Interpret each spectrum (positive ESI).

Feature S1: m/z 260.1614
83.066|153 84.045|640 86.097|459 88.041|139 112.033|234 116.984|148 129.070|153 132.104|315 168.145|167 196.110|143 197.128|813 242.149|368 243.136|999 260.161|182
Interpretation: Ion C11H22N3O4+, likely [M+H]+ of C11H21N3O4; structure open. Likely class: Carboxylic acids and derivatives. Retention 0.5 min.
Peak assignments: m/z 84.045 C4H6NO+ loss of C7H16N2O3 | m/z 86.097 C5H12N+ loss of C6H10N2O4 | m/z 129.070 C10H9+ loss of CH13N3O4 | m/z 197.128 C10H17N2O2+ loss of CH5NO2 | m/z 242.149 C11H20N3O3+ loss of H2O | m/z 243.136 C11H19N2O4+ loss of NH3 | m/z 260.161 C11H22N3O4+ precursor
Chance of each structure: Pyroglutamylleucine, CC(C)CC(NC(=O)C1CCC(=O)N1)C(=O)O as [M+NH4]+ 0.15 | CC(C)CC(NC(=O)CCC(N)C(N)=O)C(=O)O as [M+H]+ (in silico) 0.04 | none of these 0.81

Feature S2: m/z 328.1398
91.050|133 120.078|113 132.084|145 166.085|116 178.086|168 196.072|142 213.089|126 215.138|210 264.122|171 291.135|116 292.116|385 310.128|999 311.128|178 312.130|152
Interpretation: Best ion formula, uncertain: C15H22NO7+. Retention 0.6 min.
Peak assignments: m/z 178.086 C10H12NO2+ loss of C5H10O5 | m/z 196.072 C10H12O4+• | m/z 264.122 C14H18NO4+ loss of CH2O2 + H2O | m/z 310.128 C15H20NO6+ loss of H2O

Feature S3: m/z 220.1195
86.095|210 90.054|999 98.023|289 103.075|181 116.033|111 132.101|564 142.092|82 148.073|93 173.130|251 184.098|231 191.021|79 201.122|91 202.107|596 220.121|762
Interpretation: Mass differences fit 2 H2O to 184.098. Tentative formulas, best first: C9H18NO5+ (score 0.77, explains 53%). The first would be C9H17NO5 as [M+H]+. Under C9H18NO5+: fragment formulas: 202.107 C9H16NO4+, 132.101 C6H14NO2+, 116.033 C4H6NO3+, 103.075 C5H11O2+, 98.023 C4H4NO2+, 90.054 C3H8NO2+. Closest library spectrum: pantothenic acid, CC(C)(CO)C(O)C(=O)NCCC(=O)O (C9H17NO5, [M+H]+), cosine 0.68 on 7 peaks; too weak to name it. Retention 0.6 min.

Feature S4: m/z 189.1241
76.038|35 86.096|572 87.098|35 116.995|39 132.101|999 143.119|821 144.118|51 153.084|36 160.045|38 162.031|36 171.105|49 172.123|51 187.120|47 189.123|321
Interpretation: Ion C8H17N2O3+, likely [M+H]+ of C8H16N2O3; structure open. Likely class: Carboxylic acids and derivatives. This scan alone may not settle the call. Retention 0.6 min.
Peak assignments: m/z 86.096 C5H12N+ loss of C3H5NO3 | m/z 132.101 C6H14NO2+ loss of C2H3NO | m/z 143.119 C7H15N2O+ loss of CH2O2
Chance of each structure for C8H16N2O3 [M+H]+: Gly-Leu, CC(C)CC(NC(=O)CN)C(=O)O 0.30 | none of these 0.70

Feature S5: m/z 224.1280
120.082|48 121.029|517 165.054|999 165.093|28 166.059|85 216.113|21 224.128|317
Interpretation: Ion C12H18NO3+, likely [M]+ of C12H18NO3; structure open. Likely class: Benzene and substituted derivatives. Retention 0.6 min.
Peak assignments: m/z 121.029 C7H5O2+ loss of C5H13NO | m/z 165.054 C9H9O3+ loss of C3H9N | m/z 224.128 C12H18NO3+ precursor
Chance of each structure for C12H18NO3 [M]+: 4-Hydroxybenzoylcholine, C[N+](C)(C)CCOC(=O)c1ccc(O)cc1 0.31 | none of these 0.69

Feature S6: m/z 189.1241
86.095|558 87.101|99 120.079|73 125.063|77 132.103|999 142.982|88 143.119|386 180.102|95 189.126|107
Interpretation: Ion C8H17N2O3+, likely [M+H]+ of C8H16N2O3; structure open. Likely class: Carboxylic acids and derivatives. This scan alone may not settle the call. Retention 0.6 min.
Peak assignments: m/z 132.103 C6H14NO2+ loss of C2H3NO | m/z 143.119 C7H15N2O+ loss of CH2O2 | m/z 189.126 C8H17N2O3+ precursor
Chance of each structure for C8H16N2O3 [M+H]+: Gly-Leu, CC(C)CC(NC(=O)CN)C(=O)O 0.30 | none of these 0.70

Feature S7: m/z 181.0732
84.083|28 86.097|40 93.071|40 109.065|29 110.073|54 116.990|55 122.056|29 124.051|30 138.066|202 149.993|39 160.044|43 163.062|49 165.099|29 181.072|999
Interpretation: Ion C7H9N4O2+, likely [M+H]+ of C7H8N4O2; structure open. Retention 0.7 min.

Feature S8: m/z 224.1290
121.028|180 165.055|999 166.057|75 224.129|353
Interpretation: Ion C12H18NO3+, likely [M]+ of C12H18NO3; structure open. Likely class: Benzene and substituted derivatives. Retention 0.7 min.
Peak assignments: m/z 121.028 C7H5O2+ loss of C5H13NO | m/z 165.055 C9H9O3+ loss of C3H9N | m/z 224.129 C12H18NO3+ precursor
Chance of each structure for C12H18NO3 [M]+: 4-Hydroxybenzoylcholine, C[N+](C)(C)CCOC(=O)c1ccc(O)cc1 0.32 | none of these 0.68

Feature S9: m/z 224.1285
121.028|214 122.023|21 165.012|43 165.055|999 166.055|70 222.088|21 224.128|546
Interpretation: Best ion formula, uncertain: C12H18NO3+. The call may need more than this one scan. Retention 0.7 min.
Peak assignments: m/z 121.028 C7H5O2+ loss of C5H13NO | m/z 165.055 C9H9O3+ loss of C3H9N | m/z 224.128 C12H18NO3+ precursor
Chance of each structure for C12H18NO3 [M]+: 4-Hydroxybenzoylcholine, C[N+](C)(C)CCOC(=O)c1ccc(O)cc1 0.20 | none of these 0.80

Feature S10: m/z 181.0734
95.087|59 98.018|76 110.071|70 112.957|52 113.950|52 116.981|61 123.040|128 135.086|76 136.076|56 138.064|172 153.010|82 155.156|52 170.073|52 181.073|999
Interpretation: The ion is C7H9N4O2+. This scan alone may not settle the call. Retention 0.7 min.

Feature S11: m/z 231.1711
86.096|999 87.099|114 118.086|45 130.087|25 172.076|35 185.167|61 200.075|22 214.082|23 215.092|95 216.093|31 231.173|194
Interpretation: Ion C11H23N2O3+, likely [M+H]+ of C11H22N2O3; structure open. Likely class: Carboxylic acids and derivatives. This scan alone may not settle the call. Retention 0.7 min.
Peak assignments: m/z 86.096 C5H12N+ loss of C6H11NO3 | m/z 118.086 C5H12NO2+ loss of C6H11NO | m/z 231.173 C11H23N2O3+ precursor

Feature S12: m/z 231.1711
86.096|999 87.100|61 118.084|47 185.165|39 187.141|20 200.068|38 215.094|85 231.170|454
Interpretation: Ion C11H23N2O3+, likely [M+H]+ of C11H22N2O3; structure open. Likely class: Carboxylic acids and derivatives. This scan alone may not settle the call. Retention 0.7 min.
Peak assignments: m/z 86.096 C5H12N+ loss of C6H11NO3 | m/z 231.170 C11H23N2O3+ precursor

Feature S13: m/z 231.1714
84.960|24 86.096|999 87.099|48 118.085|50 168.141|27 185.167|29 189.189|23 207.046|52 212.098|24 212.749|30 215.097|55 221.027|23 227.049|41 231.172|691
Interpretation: [M+H]+ of C11H22N2O3; probably ValylIsoleucine, CCC(C)C(NC(=O)C(N)C(C)C)C(=O)O or a near isomer. Likely class: Carboxylic acids and derivatives. This scan alone may not settle the call. Retention 0.7 min.
Peak assignments: m/z 86.096 C5H12N+ loss of C6H11NO3 | m/z 118.085 C5H12NO2+ loss of C6H11NO | m/z 231.172 C11H23N2O3+ precursor

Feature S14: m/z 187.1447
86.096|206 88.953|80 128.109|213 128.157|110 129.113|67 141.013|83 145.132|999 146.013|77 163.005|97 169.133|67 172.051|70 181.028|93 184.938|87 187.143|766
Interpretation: Fragments with one fitting formula: 86.096 C5H12N+. Commonly read as 86.096 (leucine or isoleucine immonium), though other structures fit. Tentative formulas, best first: C9H19N2O2+ (score 0.45, explains 30%). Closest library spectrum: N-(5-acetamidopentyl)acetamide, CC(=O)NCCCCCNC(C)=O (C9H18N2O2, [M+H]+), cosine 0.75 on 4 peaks; too weak to name it. Retention 0.8 min.

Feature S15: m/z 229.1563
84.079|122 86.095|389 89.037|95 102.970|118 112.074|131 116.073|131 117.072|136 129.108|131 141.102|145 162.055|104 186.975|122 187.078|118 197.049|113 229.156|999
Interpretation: The ion is C11H21N2O3+. This scan alone may not settle the call. Retention 0.8 min.

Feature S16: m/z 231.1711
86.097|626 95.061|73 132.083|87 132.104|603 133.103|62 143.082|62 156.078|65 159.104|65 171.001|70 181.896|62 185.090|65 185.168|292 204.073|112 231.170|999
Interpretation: The ion is C11H23N2O3+. This scan alone may not settle the call. Retention 0.9 min.

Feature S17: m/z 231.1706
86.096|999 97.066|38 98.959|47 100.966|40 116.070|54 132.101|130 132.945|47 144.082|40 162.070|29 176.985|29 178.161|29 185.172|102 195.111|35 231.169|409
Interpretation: Ion C11H23N2O3+, likely [M+H]+ of C11H22N2O3; structure open. Likely class: Carboxylic acids and derivatives. This scan alone may not settle the call. Retention 0.9 min.
Peak assignments: m/z 86.096 C5H12N+ loss of C6H11NO3 | m/z 116.070 C5H10NO2+ loss of C6H13NO | m/z 132.101 C6H14NO2+ loss of C5H9NO | m/z 231.169 C11H23N2O3+ precursor
Chance of each structure for C11H22N2O3 [M+H]+: CCCCNCC(=O)NC(C(=O)O)C(C)C 0.30 | Leucylvaline, CC(C)CC(N)C(=O)NC(C(=O)O)C(C)C 0.11 | H-Ile-Val-OH, CCC(C)C(N)C(=O)NC(C(=O)O)C(C)C 0.06 | Valylleucine, CC(C)CC(NC(=O)C(N)C(C)C)C(=O)O 0.04 | none of these 0.49

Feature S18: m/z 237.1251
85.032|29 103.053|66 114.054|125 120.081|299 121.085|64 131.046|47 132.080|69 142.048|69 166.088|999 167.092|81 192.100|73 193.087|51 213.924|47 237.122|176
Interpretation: The ion is C12H17N2O3+. This scan alone may not settle the call. Retention 0.9 min.

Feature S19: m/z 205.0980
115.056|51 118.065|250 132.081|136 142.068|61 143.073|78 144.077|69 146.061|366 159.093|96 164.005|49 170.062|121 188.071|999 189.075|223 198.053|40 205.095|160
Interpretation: [M+H]+ of C11H12N2O2, probably Tryptophan, NC(Cc1c[nH]c2ccccc12)C(=O)O. Likely class: Indoles and derivatives. This scan alone may not settle the call. Retention 0.9 min.
Peak assignments: m/z 118.065 C8H8N+ from *c1c[nH]c2ccccc12 | m/z 132.081 C9H10N+ from *Cc1c[nH]c2ccccc12 | m/z 146.061 C9H8NO+ loss of C2H5NO | m/z 188.071 C11H10NO2+ loss of NH3
Chance of each structure for C11H12N2O2 [M+H]+: Tryptophan, NC(Cc1c[nH]c2ccccc12)C(=O)O 0.86 | none of these 0.14

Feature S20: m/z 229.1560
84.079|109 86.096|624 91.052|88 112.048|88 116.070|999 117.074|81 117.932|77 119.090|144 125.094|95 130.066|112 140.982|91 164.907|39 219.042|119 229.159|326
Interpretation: Ion C11H21N2O3+, likely [M+H]+ of C11H20N2O3; structure open. Likely class: Carboxylic acids and derivatives. Retention 1.0 min.
Peak assignments: m/z 86.096 C5H12N+ loss of C6H9NO3 | m/z 116.070 C5H10NO2+ loss of C6H11NO | m/z 130.066 C9H8N+ loss of C2H13NO3
Chance of each structure for C11H20N2O3 [M+H]+: H-Ile-Pro-OH, CCC(C)C(N)C(=O)N1CCCC1C(=O)O 0.13 | Leucylproline, CC(C)CC(N)C(=O)N1CCCC1C(=O)O 0.07 | none of these 0.80

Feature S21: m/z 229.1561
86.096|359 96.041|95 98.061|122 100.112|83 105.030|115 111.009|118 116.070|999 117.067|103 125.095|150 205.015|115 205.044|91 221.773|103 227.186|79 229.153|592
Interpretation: Ion C11H21N2O3+, likely [M+H]+ of C11H20N2O3; structure open. This scan alone may not settle the call. Retention 1.0 min.
Peak assignments: m/z 86.096 C5H12N+ loss of C6H9NO3 | m/z 98.061 C5H8NO+ loss of C6H13NO2 | m/z 100.112 C6H14N+ loss of C5H7NO3 | m/z 105.030 C2H5N2O3+ loss of C9H16 | m/z 111.009 C5H3O3+ loss of C6H18N2 | m/z 116.070 C5H10NO2+ loss of C6H11NO | m/z 117.067 C4H9N2O2+ loss of C7H12O | m/z 125.095 C8H13O+ loss of C3H8N2O2 | m/z 229.153 C11H21N2O3+ precursor
Chance of each structure for C11H20N2O3 [M+H]+: H-Ile-Pro-OH, CCC(C)C(N)C(=O)N1CCCC1C(=O)O 0.14 | Leucylproline, CC(C)CC(N)C(=O)N1CCCC1C(=O)O 0.10 | none of these 0.76

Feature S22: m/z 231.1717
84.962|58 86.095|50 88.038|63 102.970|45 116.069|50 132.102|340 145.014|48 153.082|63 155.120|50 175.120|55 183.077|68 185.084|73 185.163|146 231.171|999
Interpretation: The ion is C11H23N2O3+. This scan alone may not settle the call. Retention 1.1 min.

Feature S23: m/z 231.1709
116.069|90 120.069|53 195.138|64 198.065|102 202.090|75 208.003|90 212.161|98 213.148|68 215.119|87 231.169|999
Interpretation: Best ion formula, uncertain: C11H23N2O3+. This scan alone may not settle the call. Retention 1.1 min.

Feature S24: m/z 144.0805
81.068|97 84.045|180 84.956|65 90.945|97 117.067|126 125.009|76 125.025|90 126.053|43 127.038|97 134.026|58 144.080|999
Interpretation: Best ion formula, uncertain: C10H10N+. This scan alone may not settle the call. Retention 1.2 min.

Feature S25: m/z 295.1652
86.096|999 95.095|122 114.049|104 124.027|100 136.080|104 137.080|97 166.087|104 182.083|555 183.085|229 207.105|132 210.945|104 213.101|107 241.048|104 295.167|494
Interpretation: Best ion formula, uncertain: C15H23N2O4+. Likely class: Carboxylic acids and derivatives. Retention 1.2 min.
Peak assignments: m/z 86.096 C5H12N+ | m/z 124.027 C5H4N2O2+• | m/z 166.087 C9H12NO2+ loss of C6H11NO2 | m/z 182.083 C12H10N2+• | m/z 207.105 C15H13N+• | m/z 213.101 C13H13N2O+ loss of C2H10O3 | m/z 295.167 C15H23N2O4+ precursor
Chance of each structure for C15H22N2O4 [M+H]+: H-Leu-Tyr-OH, CC(C)CC(N)C(=O)NC(Cc1ccc(O)cc1)C(=O)O 0.16 | Ile-Tyr, CCC(C)C(N)C(=O)NC(Cc1ccc(O)cc1)C(=O)O 0.06 | none of these 0.78

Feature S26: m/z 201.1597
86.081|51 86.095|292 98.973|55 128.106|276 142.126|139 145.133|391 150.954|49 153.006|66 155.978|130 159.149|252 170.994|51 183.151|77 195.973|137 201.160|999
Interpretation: Ion C10H21N2O2+, likely [M+H]+ of C10H20N2O2; structure open. This scan alone may not settle the call. Retention 1.4 min.
Peak assignments: m/z 86.095 C5H12N+ loss of C5H9NO2 | m/z 128.106 C7H14NO+ loss of C3H7NO | m/z 145.133 C7H17N2O+ loss of C3H4O | m/z 159.149 C8H19N2O+ loss of C2H2O | m/z 201.160 C10H21N2O2+ precursor
Chance of each structure for C10H20N2O2 [M+H]+: CCC(=O)NCCCCCNC(C)=O (in silico) 0.10 | none of these 0.90

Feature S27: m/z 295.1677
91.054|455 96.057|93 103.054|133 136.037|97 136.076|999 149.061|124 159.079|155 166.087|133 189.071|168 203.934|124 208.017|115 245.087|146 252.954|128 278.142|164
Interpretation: Ion C15H23N2O4+, likely [M+H]+ of C15H22N2O4; structure open. Likely class: Carboxylic acids and derivatives. This scan alone may not settle the call. Retention 1.4 min.
Peak assignments: m/z 91.054 C7H7+ | m/z 103.054 C8H7+ loss of C7H16N2O4 | m/z 136.076 C8H10NO+ loss of C7H13NO3 | m/z 166.087 C9H12NO2+ loss of C6H11NO2
Chance of each structure for C15H22N2O4 [M+H]+: H-Tyr-Ile-OH, CCC(C)C(NC(=O)C(N)Cc1ccc(O)cc1)C(=O)O 0.14 | H-Tyr-Leu-OH, CC(C)CC(NC(=O)C(N)Cc1ccc(O)cc1)C(=O)O 0.06 | CCCCC(NC(=O)C(N)Cc1ccc(O)cc1)C(=O)O 0.03 | none of these 0.77

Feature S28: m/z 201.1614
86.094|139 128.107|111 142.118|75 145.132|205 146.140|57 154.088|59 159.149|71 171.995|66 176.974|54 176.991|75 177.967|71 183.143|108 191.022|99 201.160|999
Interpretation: The ion is C10H21N2O2+. This scan alone may not settle the call. Retention 1.4 min.

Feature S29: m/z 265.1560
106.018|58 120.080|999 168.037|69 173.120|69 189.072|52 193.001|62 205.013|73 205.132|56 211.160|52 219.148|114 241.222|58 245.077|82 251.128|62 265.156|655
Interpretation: Ion C14H21N2O3+, likely [M+H]+ of C14H20N2O3; structure open. This scan alone may not settle the call. Retention 1.5 min.
Peak assignments: m/z 120.080 C8H10N+ loss of C6H11NO3 | m/z 219.148 C13H19N2O+ loss of CH2O2 | m/z 265.156 C14H21N2O3+ precursor
Chance of each structure for C14H20N2O3 [M+H]+: Phenylalanylvaline, CC(C)C(NC(=O)C(N)Cc1ccccc1)C(=O)O 0.15 | none of these 0.85
